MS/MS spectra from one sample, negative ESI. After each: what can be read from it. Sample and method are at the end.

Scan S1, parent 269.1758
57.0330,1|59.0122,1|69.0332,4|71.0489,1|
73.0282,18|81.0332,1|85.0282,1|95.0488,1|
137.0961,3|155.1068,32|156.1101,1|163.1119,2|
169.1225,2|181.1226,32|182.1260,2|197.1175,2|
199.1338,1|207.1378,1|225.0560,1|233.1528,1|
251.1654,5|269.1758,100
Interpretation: C15H25O4-; most likely C15H26O4 as [M-H]-. No structure assigned. CE 27.5.

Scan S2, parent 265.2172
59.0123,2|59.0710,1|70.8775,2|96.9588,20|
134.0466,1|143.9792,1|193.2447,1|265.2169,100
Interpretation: Tentative composition C17H29O2-. CE 27.5.

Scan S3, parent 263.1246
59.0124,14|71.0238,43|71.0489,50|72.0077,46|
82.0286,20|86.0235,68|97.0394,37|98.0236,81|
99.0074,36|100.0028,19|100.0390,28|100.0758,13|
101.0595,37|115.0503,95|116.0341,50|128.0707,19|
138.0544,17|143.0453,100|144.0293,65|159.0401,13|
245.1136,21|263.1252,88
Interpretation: Neutral losses: H2O to 245.1136. No formula scored well. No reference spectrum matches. CE 27.5.

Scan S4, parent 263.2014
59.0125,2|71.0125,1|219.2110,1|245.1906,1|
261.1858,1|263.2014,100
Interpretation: Neutral losses: H2O to 245.1906, CO2 to 219.2110. No formula scored well. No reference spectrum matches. CE 27.5.

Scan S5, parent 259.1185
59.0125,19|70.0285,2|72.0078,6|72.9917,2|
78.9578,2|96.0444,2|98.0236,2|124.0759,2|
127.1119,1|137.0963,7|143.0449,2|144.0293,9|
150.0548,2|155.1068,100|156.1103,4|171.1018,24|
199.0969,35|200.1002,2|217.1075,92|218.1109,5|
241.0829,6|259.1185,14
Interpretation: Neutral losses: C2H2O to 217.1075, C2H4O2 to 199.0969. No formula scored well. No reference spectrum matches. CE 27.5.

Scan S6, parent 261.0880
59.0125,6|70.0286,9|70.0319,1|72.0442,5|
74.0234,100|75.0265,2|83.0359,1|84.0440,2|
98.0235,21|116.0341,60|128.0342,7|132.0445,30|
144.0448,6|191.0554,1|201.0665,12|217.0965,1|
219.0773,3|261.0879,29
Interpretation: Tentative composition C13H13N2O4-. The call may need more than this one scan. CE 27.5.

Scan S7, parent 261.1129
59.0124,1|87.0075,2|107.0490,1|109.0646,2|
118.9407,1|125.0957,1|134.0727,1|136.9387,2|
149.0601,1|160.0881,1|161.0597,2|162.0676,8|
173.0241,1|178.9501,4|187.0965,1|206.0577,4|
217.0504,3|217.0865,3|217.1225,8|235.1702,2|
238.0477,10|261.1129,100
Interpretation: Neutral losses: CO2 to 217.1225. Low-mass fragments fit 160.0881 C9H10N3-, 134.0727 C7H8N3-. No formula scored well. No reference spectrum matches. CE 27.5.

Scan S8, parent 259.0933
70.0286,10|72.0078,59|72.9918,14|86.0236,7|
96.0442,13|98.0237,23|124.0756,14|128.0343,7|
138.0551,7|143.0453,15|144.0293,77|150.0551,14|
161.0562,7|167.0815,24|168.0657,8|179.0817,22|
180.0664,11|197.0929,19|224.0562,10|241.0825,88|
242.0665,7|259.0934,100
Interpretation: Neutral losses: H2O to 241.0825, H2O + NH3 to 224.0562. No formula scored well. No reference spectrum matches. CE 27.5.

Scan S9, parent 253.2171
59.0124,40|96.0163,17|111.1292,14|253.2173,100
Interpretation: C16H29O2-; most likely C16H30O2 as [M-H]-. No structure assigned. CE 27.5.

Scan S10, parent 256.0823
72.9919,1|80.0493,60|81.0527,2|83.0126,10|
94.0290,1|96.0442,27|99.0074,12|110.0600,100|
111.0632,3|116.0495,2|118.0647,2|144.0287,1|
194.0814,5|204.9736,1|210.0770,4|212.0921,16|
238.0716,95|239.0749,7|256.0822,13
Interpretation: Neutral losses: H2O to 238.0716, CO2 to 212.0921, C6H8O6 to 80.0493. No formula scored well. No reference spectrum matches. CE 27.5.

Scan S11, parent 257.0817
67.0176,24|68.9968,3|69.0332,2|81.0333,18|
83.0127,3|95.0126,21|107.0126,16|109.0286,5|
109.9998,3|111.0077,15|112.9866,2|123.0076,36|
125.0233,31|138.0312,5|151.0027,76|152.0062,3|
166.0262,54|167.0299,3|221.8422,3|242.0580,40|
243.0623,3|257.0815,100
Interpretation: C15H13O4-; most likely C15H14O4 as [M-H]-. No structure assigned. CE 27.5.

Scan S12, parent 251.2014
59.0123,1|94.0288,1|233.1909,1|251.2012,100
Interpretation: C16H27O2-; most likely C16H28O2 as [M-H]-. No structure assigned. CE 27.5.

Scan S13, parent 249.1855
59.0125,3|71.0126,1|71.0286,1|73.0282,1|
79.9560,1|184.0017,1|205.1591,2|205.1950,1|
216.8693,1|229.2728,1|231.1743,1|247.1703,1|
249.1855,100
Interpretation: Neutral losses: H2O to 231.1743, CO2 to 205.1950. No formula scored well. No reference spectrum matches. CE 27.5.

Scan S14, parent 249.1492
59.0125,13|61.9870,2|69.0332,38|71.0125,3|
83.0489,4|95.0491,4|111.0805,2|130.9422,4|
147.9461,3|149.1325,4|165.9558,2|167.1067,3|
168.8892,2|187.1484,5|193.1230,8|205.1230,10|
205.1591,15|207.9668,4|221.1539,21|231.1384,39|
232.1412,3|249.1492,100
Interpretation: Neutral losses: H2O to 231.1384, CO to 221.1539, CO2 to 205.1591. No formula scored well. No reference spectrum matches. CE 27.5.

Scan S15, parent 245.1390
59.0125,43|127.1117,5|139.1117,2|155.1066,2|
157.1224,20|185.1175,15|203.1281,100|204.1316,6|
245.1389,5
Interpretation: Neutral losses: C2H2O to 203.1281, C2H4O2 to 185.1175. No formula scored well. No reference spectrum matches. CE 27.5.

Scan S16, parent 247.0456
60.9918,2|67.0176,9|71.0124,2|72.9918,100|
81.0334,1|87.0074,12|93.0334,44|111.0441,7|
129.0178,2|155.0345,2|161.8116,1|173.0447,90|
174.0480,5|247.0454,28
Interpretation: Composition C9H11O8-; not identified further. CE 27.5.

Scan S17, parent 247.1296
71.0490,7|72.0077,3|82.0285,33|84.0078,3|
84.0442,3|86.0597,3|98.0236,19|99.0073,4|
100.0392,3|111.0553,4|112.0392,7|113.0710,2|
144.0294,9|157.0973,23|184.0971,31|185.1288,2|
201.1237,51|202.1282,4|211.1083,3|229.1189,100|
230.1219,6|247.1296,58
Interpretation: Tentative composition C10H19N2O5-. CE 27.5.
Annotated peaks: 144.0294 C5H6NO4-; 184.0971 C9H14NO3- (loss of CH5NO2); 201.1237 C9H17N2O3- (loss of CH2O2); 229.1189 C10H17N2O4- (loss of H2O); 247.1296 precursor

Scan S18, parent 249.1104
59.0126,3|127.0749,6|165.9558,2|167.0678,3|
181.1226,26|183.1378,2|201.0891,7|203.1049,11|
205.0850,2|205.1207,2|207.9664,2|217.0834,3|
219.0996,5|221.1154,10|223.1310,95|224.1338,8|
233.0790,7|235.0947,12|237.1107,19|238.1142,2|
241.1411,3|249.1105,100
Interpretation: Neutral losses: CO to 221.1154, CH2O2 to 203.1049. No formula scored well. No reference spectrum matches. CE 27.5.

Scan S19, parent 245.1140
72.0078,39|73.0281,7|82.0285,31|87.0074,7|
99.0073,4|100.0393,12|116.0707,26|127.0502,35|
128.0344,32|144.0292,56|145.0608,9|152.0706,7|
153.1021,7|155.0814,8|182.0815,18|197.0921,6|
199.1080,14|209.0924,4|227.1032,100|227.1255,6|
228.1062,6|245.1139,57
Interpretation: Tentative composition C10H17N2O5-. CE 27.5.

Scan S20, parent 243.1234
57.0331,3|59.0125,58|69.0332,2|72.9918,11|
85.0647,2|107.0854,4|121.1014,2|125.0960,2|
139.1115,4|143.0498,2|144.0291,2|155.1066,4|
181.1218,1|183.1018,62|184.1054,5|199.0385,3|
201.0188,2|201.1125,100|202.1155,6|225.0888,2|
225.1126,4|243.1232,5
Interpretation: Neutral losses: C2H2O to 201.1125, C2H4O2 to 183.1018. No formula scored well. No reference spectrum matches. CE 27.5.

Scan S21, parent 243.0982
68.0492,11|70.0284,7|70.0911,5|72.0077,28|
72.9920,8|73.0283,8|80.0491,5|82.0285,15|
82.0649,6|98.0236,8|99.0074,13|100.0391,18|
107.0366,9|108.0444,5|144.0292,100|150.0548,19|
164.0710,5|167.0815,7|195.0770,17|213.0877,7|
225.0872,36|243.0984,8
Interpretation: Neutral losses: H2O to 225.0872. Low-mass fragments fit 107.0366 C4H3N4-. No formula scored well. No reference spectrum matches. CE 27.5.

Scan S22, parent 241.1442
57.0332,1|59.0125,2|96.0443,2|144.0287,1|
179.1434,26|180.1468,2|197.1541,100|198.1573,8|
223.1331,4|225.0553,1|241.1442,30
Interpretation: A weak lead: FA 13:2;O2, C13H22O4, [M-H]-. CE 27.5.
Annotated peaks: 179.1434 C12H19O- (loss of CH2O3); 197.1541 C12H21O2- (loss of CO2); 241.1442 precursor

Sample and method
Source given for the study: Hemerocallis fulva
MS platform: Q Exactive
Dataset: Reference metabolome of Hemerocallis fulva, several tissues, redundant spectra removed
